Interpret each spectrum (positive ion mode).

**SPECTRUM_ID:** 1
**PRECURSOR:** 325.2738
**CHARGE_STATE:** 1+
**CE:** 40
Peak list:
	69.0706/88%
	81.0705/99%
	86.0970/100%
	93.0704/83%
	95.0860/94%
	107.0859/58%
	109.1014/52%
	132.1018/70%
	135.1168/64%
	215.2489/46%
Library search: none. Formula: undetermined. Fragments with one fitting formula: 135.1168 C10H15+, 109.1014 C8H13+, 107.0859 C8H11+, 95.0860 C7H11+, 93.0704 C7H9+, 86.0970 C5H12N+, 81.0705 C6H9+, 69.0706 C5H9+. Commonly read as 86.0970 (leucine or isoleucine immonium), though other structures fit. The spectrum may be mixed. Eluted at 365 s.

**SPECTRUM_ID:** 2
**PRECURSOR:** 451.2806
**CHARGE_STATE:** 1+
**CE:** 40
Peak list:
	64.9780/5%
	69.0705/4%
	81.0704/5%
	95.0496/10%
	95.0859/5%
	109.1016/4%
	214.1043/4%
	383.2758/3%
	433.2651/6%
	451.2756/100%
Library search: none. Formula: undetermined. Fragments with one fitting formula: 109.1016 C8H13+, 95.0859 C7H11+, 95.0496 C6H7O+, 81.0704 C6H9+, 69.0705 C5H9+. The spectrum may be mixed. Eluted at 363 s.

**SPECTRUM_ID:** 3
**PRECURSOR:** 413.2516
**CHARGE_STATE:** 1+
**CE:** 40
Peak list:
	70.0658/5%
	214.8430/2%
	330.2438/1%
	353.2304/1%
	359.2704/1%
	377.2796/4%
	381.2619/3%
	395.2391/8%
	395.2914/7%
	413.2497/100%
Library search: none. Formula: undetermined. Losses from the precursor: C2H4O2 to 353.2304. Fragments with one fitting formula: 70.0658 C4H8N+. Commonly read as 70.0658 (proline immonium), though other structures fit. Eluted at 363 s.

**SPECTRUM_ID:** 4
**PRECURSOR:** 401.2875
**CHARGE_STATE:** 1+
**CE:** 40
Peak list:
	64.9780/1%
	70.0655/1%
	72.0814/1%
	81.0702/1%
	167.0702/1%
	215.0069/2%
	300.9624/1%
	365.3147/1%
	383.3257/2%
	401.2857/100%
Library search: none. Formula: undetermined. Fragments with one fitting formula: 81.0702 C6H9+, 72.0814 C4H10N+, 70.0655 C4H8N+. Commonly read as 70.0655 (proline immonium), though other structures fit. Eluted at 365 s.

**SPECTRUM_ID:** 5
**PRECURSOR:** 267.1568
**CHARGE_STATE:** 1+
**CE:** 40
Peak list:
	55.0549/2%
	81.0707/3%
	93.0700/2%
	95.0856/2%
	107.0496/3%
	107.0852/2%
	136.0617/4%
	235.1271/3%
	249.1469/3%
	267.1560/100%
Ion formula probably C13H24NaO4+. This ion alone may not settle the call. Estimated probability 0.82. Eluted at 363 s.
Peak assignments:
m/z 55.0549 C4H7+
m/z 81.0707 C6H9+
m/z 93.0700 C7H9+
m/z 95.0856 C7H11+
m/z 107.0496 C7H7O+
m/z 107.0852 C8H11+
m/z 249.1469 C13H22NaO3+ loss of H2O
m/z 267.1560 C13H24NaO4+ (precursor)

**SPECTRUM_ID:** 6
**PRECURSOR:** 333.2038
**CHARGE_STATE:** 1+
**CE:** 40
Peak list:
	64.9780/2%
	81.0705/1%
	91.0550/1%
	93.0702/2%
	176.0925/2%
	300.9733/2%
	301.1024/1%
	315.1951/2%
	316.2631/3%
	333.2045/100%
Ion formula probably C18H30NaO4+. A better scan would help confirm this. Estimated probability 0.73. Eluted at 364 s.
Peak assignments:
m/z 81.0705 C6H9+
m/z 91.0550 C7H7+
m/z 93.0702 C7H9+
m/z 315.1951 C18H28NaO3+ loss of H2O
m/z 333.2045 C18H30NaO4+ (precursor)

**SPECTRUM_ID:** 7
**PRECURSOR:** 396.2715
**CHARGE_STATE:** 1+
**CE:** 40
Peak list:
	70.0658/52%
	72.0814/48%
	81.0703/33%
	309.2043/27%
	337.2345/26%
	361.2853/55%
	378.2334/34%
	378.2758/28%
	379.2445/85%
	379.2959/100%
Ion formula probably C20H39NNaO5+. This ion alone may not settle the call. The spectrum may be mixed. Eluted at 365 s.

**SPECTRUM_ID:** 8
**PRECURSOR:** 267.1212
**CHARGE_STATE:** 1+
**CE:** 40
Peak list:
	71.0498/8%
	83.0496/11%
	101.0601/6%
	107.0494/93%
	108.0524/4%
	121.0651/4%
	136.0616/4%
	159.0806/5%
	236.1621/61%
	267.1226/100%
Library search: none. Formula: undetermined. Fragments with one fitting formula: 107.0494 C7H7O+, 101.0601 C5H9O2+, 83.0496 C5H7O+, 71.0498 C4H7O+. The spectrum may be mixed. Eluted at 366 s.

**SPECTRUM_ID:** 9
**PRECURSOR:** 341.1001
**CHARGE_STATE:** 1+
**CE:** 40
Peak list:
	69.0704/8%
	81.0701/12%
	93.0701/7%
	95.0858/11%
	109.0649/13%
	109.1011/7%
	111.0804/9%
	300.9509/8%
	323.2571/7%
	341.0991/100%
C17H18NaO6+; most likely C17H18O6 as [M+Na]+. No structure assigned. Estimated probability 0.76. The spectrum may be mixed. Eluted at 363 s.
Peak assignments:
m/z 69.0704 C5H9+
m/z 81.0701 C6H9+
m/z 93.0701 C7H9+
m/z 95.0858 C7H11+
m/z 109.0649 C7H9O+
m/z 109.1011 C8H13+
m/z 111.0804 C7H11O+
m/z 341.0991 C17H18NaO6+ (precursor)

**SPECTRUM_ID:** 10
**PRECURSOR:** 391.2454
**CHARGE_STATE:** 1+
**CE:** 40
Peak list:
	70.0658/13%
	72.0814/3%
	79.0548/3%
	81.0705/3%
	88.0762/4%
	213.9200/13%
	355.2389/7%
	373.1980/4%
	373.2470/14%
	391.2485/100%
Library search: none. Formula: undetermined. Fragments with one fitting formula: 88.0762 C4H10NO+, 81.0705 C6H9+, 79.0548 C6H7+, 72.0814 C4H10N+, 70.0658 C4H8N+. Commonly read as 70.0658 (proline immonium), though other structures fit. The spectrum may be mixed. Eluted at 364 s.

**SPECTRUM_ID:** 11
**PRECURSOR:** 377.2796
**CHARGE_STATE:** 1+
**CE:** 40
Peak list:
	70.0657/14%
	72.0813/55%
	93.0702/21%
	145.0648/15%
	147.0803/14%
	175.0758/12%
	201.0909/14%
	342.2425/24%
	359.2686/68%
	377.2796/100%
C22H37N2O3+; most likely C22H36N2O3 as [M+H]+. No structure assigned. Estimated probability 0.90. The spectrum may be mixed. Eluted at 366 s.
Peak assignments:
m/z 70.0657 C4H8N+
m/z 72.0813 C4H10N+
m/z 93.0702 C7H9+
m/z 145.0648 C10H9O+
m/z 147.0803 C10H11O+
m/z 175.0758 C11H11O2+
m/z 201.0909 C13H13O2+
m/z 342.2425 C22H32NO2+ loss of H2O + NH3
m/z 377.2796 C22H37N2O3+ (precursor)

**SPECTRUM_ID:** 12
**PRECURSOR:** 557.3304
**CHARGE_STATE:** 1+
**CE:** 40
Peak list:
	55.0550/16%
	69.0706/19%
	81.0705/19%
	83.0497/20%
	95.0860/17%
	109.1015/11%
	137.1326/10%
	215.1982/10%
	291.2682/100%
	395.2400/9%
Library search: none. Formula candidates: C29H49O10+ (81% of fragment height). Fragments with one fitting formula: 137.1326 C10H17+, 109.1015 C8H13+, 95.0860 C7H11+, 83.0497 C5H7O+, 81.0705 C6H9+, 69.0706 C5H9+, 55.0550 C4H7+. The spectrum may be mixed. Eluted at 364 s.

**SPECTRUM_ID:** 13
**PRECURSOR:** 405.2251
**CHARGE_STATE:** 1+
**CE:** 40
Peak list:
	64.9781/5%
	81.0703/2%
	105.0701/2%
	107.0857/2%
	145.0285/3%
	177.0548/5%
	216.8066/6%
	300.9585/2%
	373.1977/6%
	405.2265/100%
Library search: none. Formula: undetermined. Fragments with one fitting formula: 107.0857 C8H11+, 105.0701 C8H9+, 81.0703 C6H9+. Eluted at 363 s.

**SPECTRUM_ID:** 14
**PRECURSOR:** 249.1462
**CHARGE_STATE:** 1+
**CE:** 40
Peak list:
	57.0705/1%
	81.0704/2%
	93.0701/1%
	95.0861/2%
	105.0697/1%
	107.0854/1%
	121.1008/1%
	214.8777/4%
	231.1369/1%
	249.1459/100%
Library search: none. Formula: undetermined. Losses from the precursor: H2O to 231.1369. Fragments with one fitting formula: 107.0854 C8H11+, 95.0861 C7H11+, 93.0701 C7H9+, 81.0704 C6H9+, 57.0705 C4H9+. Eluted at 366 s.

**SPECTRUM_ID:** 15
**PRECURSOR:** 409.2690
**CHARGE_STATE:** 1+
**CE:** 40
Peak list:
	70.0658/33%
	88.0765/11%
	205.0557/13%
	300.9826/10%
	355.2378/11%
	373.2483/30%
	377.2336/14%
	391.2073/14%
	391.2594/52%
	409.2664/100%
Ion formula probably C22H37N2O5+. A better scan would help confirm this. Estimated probability 0.79. The spectrum may be mixed. Eluted at 365 s.
Peak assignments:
m/z 70.0658 C4H8N+
m/z 88.0765 C4H10NO+
m/z 355.2378 C22H31N2O2+ loss of 3 H2O
m/z 373.2483 C22H33N2O3+ loss of 2 H2O
m/z 391.2594 C22H35N2O4+ loss of H2O
m/z 409.2664 C22H37N2O5+ (precursor)

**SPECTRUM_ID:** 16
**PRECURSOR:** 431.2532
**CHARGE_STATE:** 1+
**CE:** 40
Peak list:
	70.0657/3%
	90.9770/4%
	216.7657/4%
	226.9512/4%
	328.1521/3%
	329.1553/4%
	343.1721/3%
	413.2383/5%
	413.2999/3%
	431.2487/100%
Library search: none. Formula: undetermined. Fragments with one fitting formula: 70.0657 C4H8N+. Commonly read as 70.0657 (proline immonium), though other structures fit. The spectrum may be mixed. Eluted at 365 s.

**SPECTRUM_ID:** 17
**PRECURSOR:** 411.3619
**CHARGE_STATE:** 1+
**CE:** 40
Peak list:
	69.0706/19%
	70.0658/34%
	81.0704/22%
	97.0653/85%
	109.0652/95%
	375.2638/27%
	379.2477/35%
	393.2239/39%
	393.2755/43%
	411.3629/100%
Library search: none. Formula: undetermined. Fragments with one fitting formula: 109.0652 C7H9O+, 97.0653 C6H9O+, 81.0704 C6H9+, 70.0658 C4H8N+, 69.0706 C5H9+. Commonly read as 70.0658 (proline immonium), though other structures fit. The spectrum may be mixed. Eluted at 368 s.

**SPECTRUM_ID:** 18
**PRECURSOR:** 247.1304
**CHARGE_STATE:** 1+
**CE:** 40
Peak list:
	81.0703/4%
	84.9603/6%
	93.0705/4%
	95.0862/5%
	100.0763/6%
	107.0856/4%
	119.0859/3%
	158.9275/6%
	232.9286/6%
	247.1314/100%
C13H20NaO3+; most likely C13H20O3 as [M+Na]+. No structure assigned. Estimated probability 0.73. Eluted at 367 s.
Peak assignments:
m/z 81.0703 C6H9+
m/z 93.0705 C7H9+
m/z 95.0862 C7H11+
m/z 107.0856 C8H11+
m/z 119.0859 C9H11+
m/z 247.1314 C13H20NaO3+ (precursor)
Possible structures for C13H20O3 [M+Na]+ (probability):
Methyl jasmonate, CCC=CCC1C(=O)CCC1CC(=O)OC: 8%
2-[(1R,2R)-2-[(Z)-hex-2-enyl]-3-oxocyclopentyl]acetic acid, CCCC=CCC1C(=O)CCC1CC(=O)O: 3%
something else: 89%

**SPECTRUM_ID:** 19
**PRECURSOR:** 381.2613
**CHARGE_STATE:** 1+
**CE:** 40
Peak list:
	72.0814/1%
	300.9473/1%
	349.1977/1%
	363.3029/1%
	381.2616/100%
Ion formula probably C20H38NaO5+. A better scan would help confirm this. Eluted at 363 s.

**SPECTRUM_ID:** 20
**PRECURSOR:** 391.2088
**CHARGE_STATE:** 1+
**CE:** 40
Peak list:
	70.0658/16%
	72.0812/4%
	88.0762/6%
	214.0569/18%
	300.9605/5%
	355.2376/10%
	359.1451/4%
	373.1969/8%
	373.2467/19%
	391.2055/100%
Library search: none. Formula: undetermined. Fragments with one fitting formula: 88.0762 C4H10NO+, 72.0812 C4H10N+, 70.0658 C4H8N+. Commonly read as 70.0658 (proline immonium), though other structures fit. The spectrum may be mixed. Eluted at 364 s.

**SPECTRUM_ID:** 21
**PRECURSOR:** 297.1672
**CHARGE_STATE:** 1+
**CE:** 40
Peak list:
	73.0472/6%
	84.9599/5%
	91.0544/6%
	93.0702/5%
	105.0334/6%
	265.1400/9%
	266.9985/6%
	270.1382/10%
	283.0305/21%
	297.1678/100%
Ion formula probably C14H26NaO5+. The call may need more than this one scan. The spectrum may be mixed. Eluted at 367 s.

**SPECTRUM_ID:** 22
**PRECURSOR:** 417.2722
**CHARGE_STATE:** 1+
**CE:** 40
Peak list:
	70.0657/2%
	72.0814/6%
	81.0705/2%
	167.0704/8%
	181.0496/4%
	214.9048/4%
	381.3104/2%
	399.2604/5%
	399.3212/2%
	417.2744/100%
Ion formula probably C22H38N2NaO4+. This ion alone may not settle the call. Estimated probability 0.89. The spectrum may be mixed. Eluted at 367 s.
Peak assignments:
m/z 70.0657 C4H8N+
m/z 72.0814 C4H10N+
m/z 81.0705 C6H9+
m/z 167.0704 C9H11O3+
m/z 181.0496 C9H9O4+
m/z 417.2744 C22H38N2NaO4+ (precursor)

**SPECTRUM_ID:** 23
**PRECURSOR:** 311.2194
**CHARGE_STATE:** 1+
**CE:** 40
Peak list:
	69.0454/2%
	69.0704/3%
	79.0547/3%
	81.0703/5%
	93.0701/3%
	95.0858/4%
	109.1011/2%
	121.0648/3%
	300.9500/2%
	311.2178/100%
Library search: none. Formula candidates: C14H27N6O2+ (72% of fragment height). Fragments with one fitting formula: 109.1011 C8H13+, 95.0858 C7H11+, 93.0701 C7H9+, 81.0703 C6H9+, 79.0547 C6H7+, 69.0704 C5H9+, 69.0454 C3H5N2+. The spectrum may be mixed. Eluted at 365 s.

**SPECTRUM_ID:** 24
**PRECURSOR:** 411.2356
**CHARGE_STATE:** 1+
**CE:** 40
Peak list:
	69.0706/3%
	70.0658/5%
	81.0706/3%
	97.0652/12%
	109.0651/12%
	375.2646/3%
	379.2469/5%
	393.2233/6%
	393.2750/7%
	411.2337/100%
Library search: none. Formula: undetermined. Fragments with one fitting formula: 109.0651 C7H9O+, 97.0652 C6H9O+, 81.0706 C6H9+, 70.0658 C4H8N+, 69.0706 C5H9+. Commonly read as 70.0658 (proline immonium), though other structures fit. The spectrum may be mixed. Eluted at 367 s.

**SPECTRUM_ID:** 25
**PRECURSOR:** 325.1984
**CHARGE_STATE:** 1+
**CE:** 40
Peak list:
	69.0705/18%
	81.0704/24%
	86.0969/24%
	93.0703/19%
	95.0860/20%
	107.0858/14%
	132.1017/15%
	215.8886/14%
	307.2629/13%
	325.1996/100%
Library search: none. Formula: undetermined. Fragments with one fitting formula: 107.0858 C8H11+, 95.0860 C7H11+, 93.0703 C7H9+, 86.0969 C5H12N+, 81.0704 C6H9+, 69.0705 C5H9+. Commonly read as 86.0969 (leucine or isoleucine immonium), though other structures fit. The spectrum may be mixed. Eluted at 365 s.

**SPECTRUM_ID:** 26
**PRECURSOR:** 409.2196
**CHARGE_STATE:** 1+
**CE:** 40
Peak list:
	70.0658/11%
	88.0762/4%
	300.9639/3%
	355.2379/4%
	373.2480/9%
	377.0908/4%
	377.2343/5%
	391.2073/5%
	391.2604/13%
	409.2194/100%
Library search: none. Formula: undetermined. Fragments with one fitting formula: 88.0762 C4H10NO+, 70.0658 C4H8N+. Commonly read as 70.0658 (proline immonium), though other structures fit. The spectrum may be mixed. Eluted at 365 s.

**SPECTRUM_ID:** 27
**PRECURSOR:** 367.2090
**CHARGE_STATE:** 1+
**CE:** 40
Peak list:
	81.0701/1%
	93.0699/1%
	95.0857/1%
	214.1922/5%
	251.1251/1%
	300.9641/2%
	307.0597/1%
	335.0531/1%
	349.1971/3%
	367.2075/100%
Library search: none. Formula: undetermined. Fragments with one fitting formula: 95.0857 C7H11+, 93.0699 C7H9+, 81.0701 C6H9+. Eluted at 365 s.

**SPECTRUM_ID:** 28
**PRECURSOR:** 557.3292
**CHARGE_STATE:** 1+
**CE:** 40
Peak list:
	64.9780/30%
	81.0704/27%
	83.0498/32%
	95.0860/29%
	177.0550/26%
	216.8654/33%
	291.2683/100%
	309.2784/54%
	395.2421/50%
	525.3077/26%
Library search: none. Formula: undetermined. Fragments with one fitting formula: 95.0860 C7H11+, 83.0498 C5H7O+, 81.0704 C6H9+. The spectrum may be mixed. Eluted at 368 s.

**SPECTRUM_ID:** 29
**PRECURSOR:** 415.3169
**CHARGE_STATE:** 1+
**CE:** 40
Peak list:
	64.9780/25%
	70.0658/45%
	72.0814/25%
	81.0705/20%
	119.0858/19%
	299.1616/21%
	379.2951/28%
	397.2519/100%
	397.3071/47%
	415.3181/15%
Ion formula probably C22H43N2O5+. This ion alone may not settle the call. Estimated probability 0.56. The spectrum may be mixed. Eluted at 364 s.
Peak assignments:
m/z 70.0658 C4H8N+
m/z 72.0814 C4H10N+
m/z 81.0705 C6H9+
m/z 119.0858 C9H11+
m/z 379.2951 C22H39N2O3+ loss of 2 H2O
m/z 397.3071 C22H41N2O4+ loss of H2O
m/z 415.3181 C22H43N2O5+ (precursor)

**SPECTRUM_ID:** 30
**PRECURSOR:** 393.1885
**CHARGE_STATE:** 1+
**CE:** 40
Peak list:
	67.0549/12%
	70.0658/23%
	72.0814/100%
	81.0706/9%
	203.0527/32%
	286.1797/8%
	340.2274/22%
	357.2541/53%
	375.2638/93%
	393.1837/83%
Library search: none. Formula: undetermined. Fragments with one fitting formula: 81.0706 C6H9+, 72.0814 C4H10N+, 70.0658 C4H8N+, 67.0549 C5H7+. Commonly read as 70.0658 (proline immonium), though other structures fit. The spectrum may be mixed. Eluted at 363 s.

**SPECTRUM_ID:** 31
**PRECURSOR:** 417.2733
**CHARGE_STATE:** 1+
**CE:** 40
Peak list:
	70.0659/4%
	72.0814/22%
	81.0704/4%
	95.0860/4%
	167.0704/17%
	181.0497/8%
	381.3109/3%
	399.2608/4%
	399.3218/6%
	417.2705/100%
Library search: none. Formula: undetermined. Fragments with one fitting formula: 95.0860 C7H11+, 81.0704 C6H9+, 72.0814 C4H10N+, 70.0659 C4H8N+. Commonly read as 70.0659 (proline immonium), though other structures fit. The spectrum may be mixed. Eluted at 364 s.

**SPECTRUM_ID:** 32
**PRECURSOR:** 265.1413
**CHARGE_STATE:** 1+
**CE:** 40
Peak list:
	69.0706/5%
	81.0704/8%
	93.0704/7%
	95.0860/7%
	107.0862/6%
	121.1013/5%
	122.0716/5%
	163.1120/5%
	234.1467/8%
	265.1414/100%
C13H22NaO4+; most likely C13H22O4 as [M+Na]+. No structure assigned. Estimated probability 0.73. The spectrum may be mixed. Eluted at 363 s.
Peak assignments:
m/z 69.0706 C5H9+
m/z 81.0704 C6H9+
m/z 93.0704 C7H9+
m/z 95.0860 C7H11+
m/z 107.0862 C8H11+
m/z 121.1013 C9H13+
m/z 163.1120 C11H15O+
m/z 265.1414 C13H22NaO4+ (precursor)

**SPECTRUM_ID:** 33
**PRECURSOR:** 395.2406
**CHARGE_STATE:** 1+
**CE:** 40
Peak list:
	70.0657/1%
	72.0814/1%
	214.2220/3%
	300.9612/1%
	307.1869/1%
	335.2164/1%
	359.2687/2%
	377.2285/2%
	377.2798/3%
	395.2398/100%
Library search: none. Formula: undetermined. Fragments with one fitting formula: 72.0814 C4H10N+, 70.0657 C4H8N+. Commonly read as 70.0657 (proline immonium), though other structures fit. Eluted at 364 s.

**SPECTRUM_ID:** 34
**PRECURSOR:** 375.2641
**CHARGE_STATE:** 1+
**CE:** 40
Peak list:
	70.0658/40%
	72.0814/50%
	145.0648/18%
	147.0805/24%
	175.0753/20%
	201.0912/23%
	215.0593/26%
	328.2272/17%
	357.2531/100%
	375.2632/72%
Ion formula C22H35N2O3+; adduct and structure open. Estimated probability 0.99. The spectrum may be mixed. Eluted at 367 s.
Peak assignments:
m/z 70.0658 C4H8N+
m/z 72.0814 C4H10N+
m/z 145.0648 C10H9O+
m/z 147.0805 C10H11O+
m/z 175.0753 C11H11O2+
m/z 201.0912 C13H13O2+
m/z 328.2272 C21H30NO2+ loss of CH5NO
m/z 375.2632 C22H35N2O3+ (precursor)

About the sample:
Sample origin: Triticum aestivum
Mass spectrometer: Thermo Q Exactive HF-X Orbitrap
Extract: 80% methanol
Method: positive polarity, C18
Strain: Zhoumai 22
Material: grain
This injection: cultivar: ZM22; chromatography: Reversed phase; Thermo Hypersil GOLD C18 (100 x 2.1mm, 1.9um)
Title: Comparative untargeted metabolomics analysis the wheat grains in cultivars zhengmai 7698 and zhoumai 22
